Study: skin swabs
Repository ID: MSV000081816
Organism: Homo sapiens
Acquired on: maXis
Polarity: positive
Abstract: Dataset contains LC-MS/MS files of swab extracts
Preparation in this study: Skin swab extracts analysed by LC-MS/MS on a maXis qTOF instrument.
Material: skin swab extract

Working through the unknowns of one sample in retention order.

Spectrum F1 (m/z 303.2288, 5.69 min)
[303.2309,100] precursor|[123.1176,38] C9H15+|[257.2250,29] C19H29+ loss of CH2O2|[149.1324,15] C11H17+|[285.2130,14]|[179.1021,13]|[258.2266,12]|[247.1655,12]|[201.1609,11]|[301.2140,10]|[133.1010,9] C10H13+|[255.2106,8] C19H27+ loss of CH4O2|[109.1051,8]|[267.2085,8] C20H27+ loss of 2 H2O|[287.1963,7]|[173.1327,7] C13H17+|[193.1213,7] C12H17O2+|[159.1134,7]|[219.1388,7] C14H19O2+ loss of C6H12|[187.1530,6]|[180.1139,6]|[135.1130,6]|[277.0966,6]|[171.1158,6] C13H15+|[167.1075,6] C10H15O2+|[162.1376,5]|[157.1007,5] C12H13+|[259.1959,5]
Result: Ion formula probably C20H31O2+.

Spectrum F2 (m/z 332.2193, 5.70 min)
[315.1934,100] C20H27O3+ loss of NH3|[187.1102,29] C13H15O+|[316.1994,15]|[188.1134,5]|[269.1859,5]|[199.1171,4]|[213.1255,3]|[209.1281,3]
Result: Tentatively CC(C)c1ccc2c(c1)C(=O)CC1C(C)(C(=O)O)CCCC21C (C20H26O3, [M+NH4]+).
Ranked candidates for C20H26O3 [M+NH4]+: 57% CC(C)c1ccc2c(c1)C(=O)CC1C(C)(C(=O)O)CCCC21C; 8% CC(C)c1ccc2c(c1)C(=O)CC1C(C)(OC=O)CCCC21C; 6% CC(C)c1cc2c(cc1O)C1(C)CCCC3(C)C(=O)OC(C2)C31; 5% CC(C)c1ccc2c(c1)CC(=O)C1C(C)(C(=O)O)CCCC21C; 5% CC(C)c1ccc2c(c1)C(=O)CC1(C)C(C(=O)O)CCCC21C; 19% other

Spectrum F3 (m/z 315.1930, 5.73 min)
[315.1927,100] precursor|[187.1100,37] C13H15O+|[188.1122,5]|[199.1108,4] C14H15O+|[271.2038,3] C19H27O+ loss of CO2|[269.1840,3]|[171.0784,3] C12H11O+|[227.1379,2]|[213.1245,2]|[147.0769,2]|[299.1988,2]|[209.1302,1]|[215.1431,1]|[183.1143,1]
Result: Tentatively CC(C)c1ccc2c(c1)C(=O)CC1C(C)(C(=O)O)CCCC21C or a related isomer (C20H26O3, [M+H]+).
Ranked candidates for C20H26O3 [M+H]+: 30% CC(C)c1ccc2c(c1)C(=O)CC1C(C)(C(=O)O)CCCC21C; 70% other

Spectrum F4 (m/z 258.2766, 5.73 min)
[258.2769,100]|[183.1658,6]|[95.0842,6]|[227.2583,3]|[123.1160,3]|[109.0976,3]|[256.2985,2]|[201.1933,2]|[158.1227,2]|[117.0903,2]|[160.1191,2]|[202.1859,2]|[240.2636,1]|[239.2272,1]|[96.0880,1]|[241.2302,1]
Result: Ion formula probably C16H36NO+. A better scan would help confirm this.

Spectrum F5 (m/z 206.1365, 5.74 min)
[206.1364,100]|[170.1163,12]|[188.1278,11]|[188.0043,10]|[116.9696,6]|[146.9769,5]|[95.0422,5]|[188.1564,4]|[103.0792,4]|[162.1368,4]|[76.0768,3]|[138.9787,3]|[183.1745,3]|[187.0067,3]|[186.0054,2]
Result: Composition C9H20NO4+; not identified further. A better scan would help confirm this.

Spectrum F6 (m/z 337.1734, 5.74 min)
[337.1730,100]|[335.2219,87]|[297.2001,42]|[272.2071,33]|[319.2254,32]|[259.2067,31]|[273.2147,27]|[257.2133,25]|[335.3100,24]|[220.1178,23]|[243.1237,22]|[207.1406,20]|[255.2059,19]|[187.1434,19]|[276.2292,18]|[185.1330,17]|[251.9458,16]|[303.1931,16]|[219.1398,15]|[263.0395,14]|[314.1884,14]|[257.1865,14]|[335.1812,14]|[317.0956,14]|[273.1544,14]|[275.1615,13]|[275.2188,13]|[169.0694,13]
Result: Ion formula probably C20H26NaO3+. This ion alone may not settle the call. Much of the strong signal is not assigned to this ion.

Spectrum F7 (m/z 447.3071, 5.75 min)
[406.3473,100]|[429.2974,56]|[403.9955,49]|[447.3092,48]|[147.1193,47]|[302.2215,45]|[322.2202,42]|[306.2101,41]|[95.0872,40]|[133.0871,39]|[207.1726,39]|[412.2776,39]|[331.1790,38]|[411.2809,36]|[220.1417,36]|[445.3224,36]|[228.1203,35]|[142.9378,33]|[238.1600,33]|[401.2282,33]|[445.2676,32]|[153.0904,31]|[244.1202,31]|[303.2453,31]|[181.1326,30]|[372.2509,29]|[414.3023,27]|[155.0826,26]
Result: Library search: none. No formula scored well. Precursor loses H2O to 429.2974. Small ions: 95.0872 C7H11+.

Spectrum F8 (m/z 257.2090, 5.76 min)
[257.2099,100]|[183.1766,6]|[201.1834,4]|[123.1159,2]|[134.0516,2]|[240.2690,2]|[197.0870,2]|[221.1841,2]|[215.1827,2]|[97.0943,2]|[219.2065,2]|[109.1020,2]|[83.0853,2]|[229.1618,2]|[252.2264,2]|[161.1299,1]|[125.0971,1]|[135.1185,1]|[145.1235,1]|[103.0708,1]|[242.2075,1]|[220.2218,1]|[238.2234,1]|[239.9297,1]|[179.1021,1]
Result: Ion formula probably C15H29O3+. A better scan would help confirm this.

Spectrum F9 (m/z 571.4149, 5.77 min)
[297.2034,100]|[338.2262,19]|[89.0602,14]|[299.2063,10]|[177.1146,10]|[298.2014,7]|[159.0540,6]|[448.9029,6]|[287.1485,6]|[203.1152,6]|[556.4793,6]|[189.1471,6] C10H21O3+|[266.1867,5]|[254.2567,5]|[221.1441,5]|[327.1982,5] C14H31O8+|[341.2081,5]|[374.1486,5]|[147.1040,5]|[235.1609,5]|[569.3512,5]|[277.0931,5]|[257.2161,5]|[463.2747,4]|[479.2964,4]|[173.1154,4] C9H17O3+|[339.1555,4]|[279.1554,4]
Result: Tentatively the lipid MG 12:0 (C15H30O4, [2M+Na]+). This ion alone may not settle the call.

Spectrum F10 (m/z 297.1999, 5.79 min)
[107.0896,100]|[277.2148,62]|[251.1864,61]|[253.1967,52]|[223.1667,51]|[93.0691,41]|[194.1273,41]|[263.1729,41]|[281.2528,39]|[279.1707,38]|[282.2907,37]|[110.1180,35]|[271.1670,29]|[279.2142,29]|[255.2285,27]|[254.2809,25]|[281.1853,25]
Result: Ion formula probably C15H30NaO4+. This ion alone may not settle the call. Much of the strong signal is not assigned to this ion.

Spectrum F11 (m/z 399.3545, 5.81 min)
[296.2929,100] C19H38NO+|[399.3538,33] precursor|[297.2924,21] C18H37N2O+|[379.3155,8]|[188.1061,7]|[349.1550,6]|[381.3383,6]|[341.2044,5]|[293.9882,5]|[357.1939,5]|[359.1793,5]|[131.0004,4]|[245.1133,4]|[355.1314,4]|[137.0958,4]|[161.0313,4]|[353.2113,4]|[340.1989,3]|[355.1514,3]|[277.1965,3]
Result: C23H47N2O3+; most likely C23H46N2O3 as [M+H]+. No structure assigned. A better scan would help confirm this.
Ranked candidates for C23H46N2O3 [M+H]+: 44% pendecamaine, CCCCCCCCCCCCCCCC(=O)NCCC[N+](C)(C)CC(=O)[O-]; 56% other

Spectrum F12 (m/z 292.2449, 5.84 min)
[257.2103,100] C15H29O3+ loss of H2O + NH3|[183.1730,46] C12H23O+|[275.2197,46] C15H31O4+ loss of NH3|[258.2110,16]|[276.2284,9]|[95.0855,9] C7H11+|[184.1790,6]|[201.1827,5] C12H25O2+ loss of C3H9NO2|[109.0969,5]
Result: Probably MG 12:0, C15H30O4, as [M+NH4]+.

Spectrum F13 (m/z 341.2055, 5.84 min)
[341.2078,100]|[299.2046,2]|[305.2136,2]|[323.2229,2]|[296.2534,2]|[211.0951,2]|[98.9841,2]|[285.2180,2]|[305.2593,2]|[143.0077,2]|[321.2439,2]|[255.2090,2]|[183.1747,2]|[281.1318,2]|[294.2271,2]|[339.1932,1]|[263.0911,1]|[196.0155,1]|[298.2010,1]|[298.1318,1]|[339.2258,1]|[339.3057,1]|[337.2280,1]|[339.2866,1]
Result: Ion formula probably C20H30NaO3+. A better scan would help confirm this.

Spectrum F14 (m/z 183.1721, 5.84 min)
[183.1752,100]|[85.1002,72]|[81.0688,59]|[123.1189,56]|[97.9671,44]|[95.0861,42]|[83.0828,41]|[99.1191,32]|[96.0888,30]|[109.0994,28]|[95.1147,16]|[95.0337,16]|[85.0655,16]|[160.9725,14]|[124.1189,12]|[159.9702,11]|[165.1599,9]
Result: Composition C12H23O+; not identified further. A better scan would help confirm this.

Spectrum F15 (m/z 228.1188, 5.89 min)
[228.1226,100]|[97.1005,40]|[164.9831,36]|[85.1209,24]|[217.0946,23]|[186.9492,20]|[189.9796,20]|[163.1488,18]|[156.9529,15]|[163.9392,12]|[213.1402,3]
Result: Ion formula probably C9H19NNaO4+. This ion alone may not settle the call. Much of the strong signal is not assigned to this ion.

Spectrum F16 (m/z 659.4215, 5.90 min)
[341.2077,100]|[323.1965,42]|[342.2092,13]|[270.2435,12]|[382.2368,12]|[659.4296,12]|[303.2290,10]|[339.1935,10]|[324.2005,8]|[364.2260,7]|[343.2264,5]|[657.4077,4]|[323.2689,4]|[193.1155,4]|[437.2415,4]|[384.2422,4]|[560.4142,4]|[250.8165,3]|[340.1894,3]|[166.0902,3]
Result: Ion formula probably C40H60NaO6+.

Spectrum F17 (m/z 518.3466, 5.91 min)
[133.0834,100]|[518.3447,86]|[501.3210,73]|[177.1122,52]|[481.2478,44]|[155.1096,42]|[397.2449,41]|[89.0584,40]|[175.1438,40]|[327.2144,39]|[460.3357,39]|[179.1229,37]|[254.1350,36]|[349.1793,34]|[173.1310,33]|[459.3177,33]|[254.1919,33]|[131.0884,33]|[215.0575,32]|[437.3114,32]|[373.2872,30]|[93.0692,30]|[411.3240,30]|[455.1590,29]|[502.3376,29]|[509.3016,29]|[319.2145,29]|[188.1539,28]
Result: Ion formula probably C30H48NO6+. This ion alone may not settle the call.

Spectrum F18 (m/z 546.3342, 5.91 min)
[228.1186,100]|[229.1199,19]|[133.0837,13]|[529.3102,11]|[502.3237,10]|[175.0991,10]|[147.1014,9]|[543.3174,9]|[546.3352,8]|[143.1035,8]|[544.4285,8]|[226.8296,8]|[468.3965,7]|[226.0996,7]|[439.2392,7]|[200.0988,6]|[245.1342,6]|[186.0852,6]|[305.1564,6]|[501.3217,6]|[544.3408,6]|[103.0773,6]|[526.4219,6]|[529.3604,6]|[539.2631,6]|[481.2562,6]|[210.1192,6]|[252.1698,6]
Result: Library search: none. Ranked ion formulas (unconfirmed): C30H48N3O4S+ 0.12. Precursor loses NH3 to 529.3102.

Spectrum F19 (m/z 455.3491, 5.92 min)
[437.3438,100] C30H45O2+ loss of H2O|[163.1447,77]|[425.3340,60]|[107.0883,51]|[111.0812,47] C7H11O+|[189.1628,46] C14H21+|[438.3444,45]|[203.1749,41]|[221.1896,40] C15H25O+|[455.3449,34]|[217.1952,28] C16H25+|[222.1992,26]|[215.1775,24] C16H23+|[409.3365,22]|[421.3098,22] C29H41O2+ loss of CH6O|[410.3471,22]|[411.3478,22]|[213.1617,20] C16H21+|[416.1895,19]|[177.1623,19] C13H21+|[105.0692,19] C8H9+|[229.1576,19] C16H21O+|[453.2985,18]|[233.1526,18] C15H21O2+|[205.1572,18] C14H21O+|[285.0998,18]|[390.1624,17]|[241.1970,17] C18H25+
Result: Ion formula probably C30H47O3+.
